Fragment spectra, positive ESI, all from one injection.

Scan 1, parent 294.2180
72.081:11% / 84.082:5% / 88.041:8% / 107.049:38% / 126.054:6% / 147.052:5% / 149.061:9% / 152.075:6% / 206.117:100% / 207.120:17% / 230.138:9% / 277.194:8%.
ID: Ion formula probably C16H28N3O2+. This spectrum alone may not be enough to confirm it. RT 0.9 min.

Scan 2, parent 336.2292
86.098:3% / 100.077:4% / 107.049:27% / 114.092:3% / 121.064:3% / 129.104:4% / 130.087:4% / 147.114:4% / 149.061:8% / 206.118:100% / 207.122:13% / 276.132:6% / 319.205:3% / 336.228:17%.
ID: C18H30N3O3+; most likely C18H29N3O3 as [M+H]+. No structure assigned. RT 2.9 min.
Ranked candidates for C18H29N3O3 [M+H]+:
- CC(=O)NCCCCNCCCNC(=O)CCc1ccc(O)cc1 (in silico): 0.20
- not listed: 0.80

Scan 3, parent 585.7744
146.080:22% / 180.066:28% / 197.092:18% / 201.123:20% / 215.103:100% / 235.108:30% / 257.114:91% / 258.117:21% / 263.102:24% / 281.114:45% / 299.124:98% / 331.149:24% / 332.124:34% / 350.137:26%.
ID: No confident match or formula. RT 3.6 min.

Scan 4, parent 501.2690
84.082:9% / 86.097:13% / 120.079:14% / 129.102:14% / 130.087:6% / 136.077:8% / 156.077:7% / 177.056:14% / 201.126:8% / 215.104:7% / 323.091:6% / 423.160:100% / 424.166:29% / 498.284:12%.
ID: Ion formula probably C24H38N4NaO6+. Another ion of the same compound would help confirm this. Some main peaks are unassigned, so the spectrum may be mixed. RT 3.7 min.

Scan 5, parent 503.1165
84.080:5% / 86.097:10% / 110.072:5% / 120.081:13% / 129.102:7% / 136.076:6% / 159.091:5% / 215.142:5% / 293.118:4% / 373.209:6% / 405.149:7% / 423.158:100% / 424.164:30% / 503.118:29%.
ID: By mass alone: 136.076 C8H10NO+, 120.081 C8H10N+, 86.097 C5H12N+, 84.080 C5H10N+. RT 3.7 min.

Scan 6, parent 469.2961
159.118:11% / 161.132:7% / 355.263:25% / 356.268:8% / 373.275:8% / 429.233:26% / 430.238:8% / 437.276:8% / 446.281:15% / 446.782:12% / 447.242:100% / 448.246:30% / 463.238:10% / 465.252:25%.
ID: By mass alone: 159.118 C12H15+. RT 5.3 min.

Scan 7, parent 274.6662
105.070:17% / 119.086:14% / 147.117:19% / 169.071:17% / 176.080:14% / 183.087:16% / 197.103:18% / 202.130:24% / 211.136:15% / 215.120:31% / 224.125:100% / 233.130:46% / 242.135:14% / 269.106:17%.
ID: No confident match or formula. RT 6.0 min.

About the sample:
Sample origin: Mus musculus
Mass spectrometer: maXis
Preparation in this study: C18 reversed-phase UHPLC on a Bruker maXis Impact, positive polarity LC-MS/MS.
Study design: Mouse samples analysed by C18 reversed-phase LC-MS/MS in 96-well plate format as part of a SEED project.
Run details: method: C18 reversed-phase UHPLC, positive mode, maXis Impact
Title: SEED - select analysis files
Tags: SEED
Accession: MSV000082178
